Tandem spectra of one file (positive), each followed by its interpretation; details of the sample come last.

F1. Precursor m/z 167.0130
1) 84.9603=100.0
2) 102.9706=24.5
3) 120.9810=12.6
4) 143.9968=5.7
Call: Likely inorganic or metal-containing ion. Confidence 0.80. Observed at 275 s.

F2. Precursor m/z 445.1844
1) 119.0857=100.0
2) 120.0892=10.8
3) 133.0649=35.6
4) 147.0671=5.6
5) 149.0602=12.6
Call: Likely formula C24H28O8 ([M+H]+, ion C24H29O8+). Confidence 0.76. Observed at 262 s.
Peak formulas, by exact mass: m/z 149.0602 C9H9O2+ | m/z 147.0671 C6H11O4+ | m/z 133.0649 C9H9O+ | m/z 119.0857 C9H11+

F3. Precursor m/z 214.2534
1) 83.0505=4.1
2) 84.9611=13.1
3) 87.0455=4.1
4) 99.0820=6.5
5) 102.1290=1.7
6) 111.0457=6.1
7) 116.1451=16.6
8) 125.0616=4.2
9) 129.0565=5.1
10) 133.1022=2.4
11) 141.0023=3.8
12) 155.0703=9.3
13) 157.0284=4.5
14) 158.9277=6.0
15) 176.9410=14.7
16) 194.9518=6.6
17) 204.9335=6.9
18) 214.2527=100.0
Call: Best ion formula, uncertain: C14H32N+. This scan alone may not settle the call. Observed at 271 s.

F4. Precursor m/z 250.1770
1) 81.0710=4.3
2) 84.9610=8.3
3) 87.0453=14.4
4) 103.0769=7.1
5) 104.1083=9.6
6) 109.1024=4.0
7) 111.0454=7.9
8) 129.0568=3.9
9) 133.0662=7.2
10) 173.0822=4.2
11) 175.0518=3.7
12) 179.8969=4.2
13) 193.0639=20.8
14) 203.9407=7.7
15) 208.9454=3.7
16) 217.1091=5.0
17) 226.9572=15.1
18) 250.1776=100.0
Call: Ion formula C13H25NNaO2+; adduct and structure open. Another ion of the same compound would help confirm this. Observed at 273 s.

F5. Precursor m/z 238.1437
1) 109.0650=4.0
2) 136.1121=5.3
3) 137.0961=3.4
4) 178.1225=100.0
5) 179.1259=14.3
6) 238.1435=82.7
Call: Likely formula C13H19NO3 ([M+H]+, ion C13H20NO3+). Confidence 0.77. Observed at 267 s.
Peak formulas, by exact mass: m/z 238.1435 C13H20NO3+ (precursor) | m/z 178.1225 C11H16NO+ (loss of C2H4O2) | m/z 136.1121 C9H14N+

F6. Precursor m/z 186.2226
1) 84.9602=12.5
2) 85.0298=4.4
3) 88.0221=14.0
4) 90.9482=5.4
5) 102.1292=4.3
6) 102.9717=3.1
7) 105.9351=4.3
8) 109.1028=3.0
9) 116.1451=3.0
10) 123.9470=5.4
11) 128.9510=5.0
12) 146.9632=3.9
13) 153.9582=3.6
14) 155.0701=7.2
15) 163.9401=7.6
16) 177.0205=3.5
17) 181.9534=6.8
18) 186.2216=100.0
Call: Best ion formula, uncertain: C12H28N+. Possibly formed in the source. Observed at 258 s.

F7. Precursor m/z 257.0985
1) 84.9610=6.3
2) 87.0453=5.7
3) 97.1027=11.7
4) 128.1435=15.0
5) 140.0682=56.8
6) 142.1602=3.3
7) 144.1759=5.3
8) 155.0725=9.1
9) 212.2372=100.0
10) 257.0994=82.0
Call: Best ion formula, uncertain: C10H18NaO6+. Another ion of the same compound would help confirm this. Some main peaks are unassigned, so the spectrum may be mixed. Observed at 256 s.

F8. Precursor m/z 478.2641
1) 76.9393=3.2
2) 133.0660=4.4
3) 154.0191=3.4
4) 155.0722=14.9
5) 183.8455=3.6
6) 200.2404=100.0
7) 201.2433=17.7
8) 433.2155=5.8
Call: Ion formula C22H40NO10+; adduct and structure open. This scan alone may not settle the call. Some main peaks are unassigned, so the spectrum may be mixed. Observed at 275 s.

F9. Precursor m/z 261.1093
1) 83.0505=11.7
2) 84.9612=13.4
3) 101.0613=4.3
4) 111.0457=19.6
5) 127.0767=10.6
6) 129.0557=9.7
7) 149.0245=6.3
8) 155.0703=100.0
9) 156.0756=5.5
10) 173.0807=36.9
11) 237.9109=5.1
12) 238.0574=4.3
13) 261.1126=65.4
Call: Best ion formula, uncertain: C15H17O4+. Confidence 0.72. Observed at 239 s.
Peak formulas, by exact mass: m/z 261.1126 C15H17O4+ (precursor) | m/z 173.0807 C8H13O4+ (loss of C7H4) | m/z 155.0703 C8H11O3+ | m/z 149.0245 C8H5O3+ | m/z 129.0557 C6H9O3+ | m/z 127.0767 C7H11O2+ | m/z 111.0457 C6H7O2+ | m/z 101.0613 C5H9O2+ | m/z 83.0505 C5H7O+

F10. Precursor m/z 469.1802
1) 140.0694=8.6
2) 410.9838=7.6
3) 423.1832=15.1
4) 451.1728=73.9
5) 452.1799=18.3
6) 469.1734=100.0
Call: Losses from the precursor: H2O to 451.1728. Tentative formulas, best first: C24H27FN4O3P+ 0.11. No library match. Observed at 270 s.

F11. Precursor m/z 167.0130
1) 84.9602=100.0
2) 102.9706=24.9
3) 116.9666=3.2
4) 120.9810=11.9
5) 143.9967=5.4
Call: Likely inorganic or metal-containing ion. Confidence 0.80. Observed at 237 s.

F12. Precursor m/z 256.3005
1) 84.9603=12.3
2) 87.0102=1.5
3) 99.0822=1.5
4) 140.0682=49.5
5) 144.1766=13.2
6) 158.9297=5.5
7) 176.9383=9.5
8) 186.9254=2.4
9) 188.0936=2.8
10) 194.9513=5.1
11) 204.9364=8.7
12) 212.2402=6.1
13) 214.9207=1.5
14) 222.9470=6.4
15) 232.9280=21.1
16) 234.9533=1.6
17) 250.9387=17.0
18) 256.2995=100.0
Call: Best ion formula, uncertain: C17H38N+. This spectrum alone may not be enough to confirm it. Observed at 268 s.

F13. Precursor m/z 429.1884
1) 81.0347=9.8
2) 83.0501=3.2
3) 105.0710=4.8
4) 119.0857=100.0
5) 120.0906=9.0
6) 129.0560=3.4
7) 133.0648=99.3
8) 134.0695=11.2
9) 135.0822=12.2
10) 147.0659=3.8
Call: Best ion formula, uncertain: C24H29O7+. Confidence 0.88. Observed at 286 s.
Peak formulas, by exact mass: m/z 135.0822 C9H11O+ | m/z 133.0648 C9H9O+ | m/z 119.0857 C9H11+ | m/z 105.0710 C8H9+ | m/z 81.0347 C5H5O+

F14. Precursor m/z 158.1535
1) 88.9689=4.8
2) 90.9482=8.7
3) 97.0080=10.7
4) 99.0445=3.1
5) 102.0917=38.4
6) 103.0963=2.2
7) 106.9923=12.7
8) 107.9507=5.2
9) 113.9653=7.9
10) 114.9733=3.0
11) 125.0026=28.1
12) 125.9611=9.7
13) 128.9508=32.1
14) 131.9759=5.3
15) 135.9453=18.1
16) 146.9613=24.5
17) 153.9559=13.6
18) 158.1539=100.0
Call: Best ion formula, uncertain: C9H20NO+. Observed at 258 s.

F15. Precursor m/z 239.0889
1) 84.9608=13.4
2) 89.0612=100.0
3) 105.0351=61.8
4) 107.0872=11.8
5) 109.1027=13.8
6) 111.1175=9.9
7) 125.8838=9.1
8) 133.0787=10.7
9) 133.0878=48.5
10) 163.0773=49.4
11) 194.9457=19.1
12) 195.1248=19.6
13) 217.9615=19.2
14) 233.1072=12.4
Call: By mass alone: 111.1175 C8H15+, 109.1027 C8H13+, 107.0872 C8H11+, 89.0612 C4H9O2+. Often a marker: 89.0612 (polyethylene glycol unit); isomers are possible. Formula: undetermined. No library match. Observed at 238 s.

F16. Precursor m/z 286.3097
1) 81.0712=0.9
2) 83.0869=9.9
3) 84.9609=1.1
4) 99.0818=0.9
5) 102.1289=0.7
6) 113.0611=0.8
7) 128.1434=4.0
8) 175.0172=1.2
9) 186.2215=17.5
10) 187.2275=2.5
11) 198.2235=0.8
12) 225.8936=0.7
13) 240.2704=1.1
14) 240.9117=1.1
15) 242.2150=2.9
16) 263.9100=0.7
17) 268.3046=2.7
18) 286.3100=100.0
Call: Best ion formula, uncertain: C18H40NO+. This scan alone may not settle the call. Confidence 0.73. Observed at 276 s.
Peak formulas, by exact mass: m/z 286.3100 C18H40NO+ (precursor) | m/z 240.2704 C16H34N+ (loss of C2H6O) | m/z 198.2235 C13H28N+ (loss of C5H12O) | m/z 186.2215 C12H28N+ | m/z 128.1434 C8H18N+ | m/z 99.0818 C6H11O+ | m/z 83.0869 C6H11+ | m/z 81.0712 C6H9+

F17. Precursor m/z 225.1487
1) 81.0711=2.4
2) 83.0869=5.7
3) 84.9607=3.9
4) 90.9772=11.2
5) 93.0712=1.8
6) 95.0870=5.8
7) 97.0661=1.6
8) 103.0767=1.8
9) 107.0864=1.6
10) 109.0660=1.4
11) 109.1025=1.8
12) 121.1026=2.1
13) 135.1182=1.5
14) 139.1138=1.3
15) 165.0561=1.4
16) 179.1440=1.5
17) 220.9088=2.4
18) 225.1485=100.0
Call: Best ion formula, uncertain: C13H21O3+. This scan alone may not settle the call. Confidence 0.88. Observed at 271 s.
Peak formulas, by exact mass: m/z 225.1485 C13H21O3+ (precursor) | m/z 179.1440 C12H19O+ (loss of CH2O2) | m/z 139.1138 C9H15O+ (loss of C4H6O2) | m/z 135.1182 C10H15+ (loss of C3H6O3) | m/z 121.1026 C9H13+ | m/z 109.1025 C8H13+ | m/z 109.0660 C7H9O+ | m/z 107.0864 C8H11+ | m/z 103.0767 C5H11O2+ | m/z 97.0661 C6H9O+ | m/z 95.0870 C7H11+ | m/z 93.0712 C7H9+ | m/z 83.0869 C6H11+ | m/z 81.0711 C6H9+

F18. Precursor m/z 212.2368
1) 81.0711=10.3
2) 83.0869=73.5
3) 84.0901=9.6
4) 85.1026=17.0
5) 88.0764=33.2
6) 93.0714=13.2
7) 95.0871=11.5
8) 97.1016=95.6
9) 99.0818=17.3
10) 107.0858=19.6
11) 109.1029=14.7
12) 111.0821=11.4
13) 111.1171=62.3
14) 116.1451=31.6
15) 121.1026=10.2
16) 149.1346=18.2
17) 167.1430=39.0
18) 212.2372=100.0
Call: By mass alone: 111.1171 C8H15+, 97.1016 C7H13+, 85.1026 C6H13+, 83.0869 C6H11+. Tentative formulas, best first: C14H30N+ 0.47. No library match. Observed at 272 s.

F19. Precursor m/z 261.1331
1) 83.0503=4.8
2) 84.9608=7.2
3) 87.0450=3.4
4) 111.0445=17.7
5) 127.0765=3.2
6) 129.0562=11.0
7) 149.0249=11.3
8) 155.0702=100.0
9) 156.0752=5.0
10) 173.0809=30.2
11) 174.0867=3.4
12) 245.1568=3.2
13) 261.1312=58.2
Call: Probably not a sample metabolite as such: magnesium adduct ion, MgC12H19N3O2+. Confidence 0.65. Observed at 265 s.

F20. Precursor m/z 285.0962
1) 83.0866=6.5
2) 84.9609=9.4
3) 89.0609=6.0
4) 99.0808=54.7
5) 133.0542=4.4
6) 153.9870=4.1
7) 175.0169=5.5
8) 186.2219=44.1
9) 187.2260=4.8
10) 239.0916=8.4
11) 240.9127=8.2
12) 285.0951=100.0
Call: Losses from the precursor: CH2O2 to 239.0916. By mass alone: 89.0609 C4H9O2+, 83.0866 C6H11+. Formula: undetermined. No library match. Observed at 270 s.

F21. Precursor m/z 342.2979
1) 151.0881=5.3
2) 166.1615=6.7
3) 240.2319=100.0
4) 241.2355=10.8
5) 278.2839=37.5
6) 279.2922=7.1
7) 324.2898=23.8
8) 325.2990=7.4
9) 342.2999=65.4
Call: Best ion formula, uncertain: C20H40NO3+. This scan alone may not settle the call. Confidence 0.54. Observed at 278 s.
Peak formulas, by exact mass: m/z 342.2999 C20H40NO3+ (precursor) | m/z 324.2898 C20H38NO2+ (loss of H2O) | m/z 278.2839 C19H36N+ (loss of CH2O2 + H2O) | m/z 240.2319 C15H30NO+

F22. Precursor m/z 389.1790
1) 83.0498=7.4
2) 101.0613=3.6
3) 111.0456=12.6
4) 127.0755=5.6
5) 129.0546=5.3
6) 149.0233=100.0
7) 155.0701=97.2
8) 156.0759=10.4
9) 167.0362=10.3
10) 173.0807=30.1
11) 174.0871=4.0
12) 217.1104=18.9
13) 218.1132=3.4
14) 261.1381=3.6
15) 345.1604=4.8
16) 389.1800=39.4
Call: Tentatively 1,4,7,14,17-pentaoxacyclotricosane-8,13,18,23-tetrone, O=C1CCCCC(=O)OCCOC(=O)CCCCC(=O)OCCOCCO1 (C18H28O9, [M+H]+). Confidence 0.65. Observed at 255 s.
Candidates for C18H28O9 [M+H]+, with the chance of each: 1,4,7,14,17-pentaoxacyclotricosane-8,13,18,23-tetrone, O=C1CCCCC(=O)OCCOC(=O)CCCCC(=O)OCCOCCO1, p=65% | none of these, p=35%
Peak formulas, by exact mass: m/z 389.1800 C18H29O9+ (precursor) | m/z 173.0807 C8H13O4+ | m/z 167.0362 C8H7O4+ | m/z 155.0701 C8H11O3+ | m/z 149.0233 C8H5O3+ | m/z 129.0546 C6H9O3+ | m/z 127.0755 C7H11O2+ | m/z 111.0456 C6H7O2+ | m/z 83.0498 C5H7O+

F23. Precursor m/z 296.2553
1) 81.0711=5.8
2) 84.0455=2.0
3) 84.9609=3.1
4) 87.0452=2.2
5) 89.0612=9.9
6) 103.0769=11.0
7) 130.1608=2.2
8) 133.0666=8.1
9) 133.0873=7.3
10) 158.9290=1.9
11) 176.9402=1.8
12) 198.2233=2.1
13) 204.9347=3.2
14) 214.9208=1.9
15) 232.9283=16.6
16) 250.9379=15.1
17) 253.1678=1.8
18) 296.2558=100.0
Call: Best ion formula, uncertain: C16H35NNaO2+. Another ion of the same compound would help confirm this. Observed at 281 s.

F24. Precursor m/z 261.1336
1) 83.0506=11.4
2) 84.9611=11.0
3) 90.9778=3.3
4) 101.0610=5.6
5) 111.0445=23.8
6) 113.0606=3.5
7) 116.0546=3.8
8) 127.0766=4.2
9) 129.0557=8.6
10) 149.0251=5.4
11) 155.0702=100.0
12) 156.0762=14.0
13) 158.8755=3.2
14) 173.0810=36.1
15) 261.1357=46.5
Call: Probably not a sample metabolite as such: magnesium adduct ion, MgC12H19N3O2+. Confidence 0.65. Observed at 238 s.

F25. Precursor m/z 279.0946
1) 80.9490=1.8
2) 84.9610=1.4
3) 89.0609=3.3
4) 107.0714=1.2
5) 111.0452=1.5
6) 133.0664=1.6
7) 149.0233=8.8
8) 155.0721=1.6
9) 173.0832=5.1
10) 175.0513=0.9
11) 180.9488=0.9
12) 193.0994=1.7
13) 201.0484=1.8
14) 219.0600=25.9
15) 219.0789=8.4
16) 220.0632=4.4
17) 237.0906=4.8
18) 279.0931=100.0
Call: Best ion formula, uncertain: C18H16OP+. Observed at 274 s.

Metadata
Source: Homo sapiens
Mass spectrometer: Q Exactive
Study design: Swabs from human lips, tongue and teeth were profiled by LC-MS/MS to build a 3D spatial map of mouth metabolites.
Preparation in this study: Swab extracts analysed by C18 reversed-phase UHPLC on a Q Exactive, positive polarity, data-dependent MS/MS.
Method: C18 RP-UHPLC, Q Exactive, positive mode
Material: mouth swab
Title: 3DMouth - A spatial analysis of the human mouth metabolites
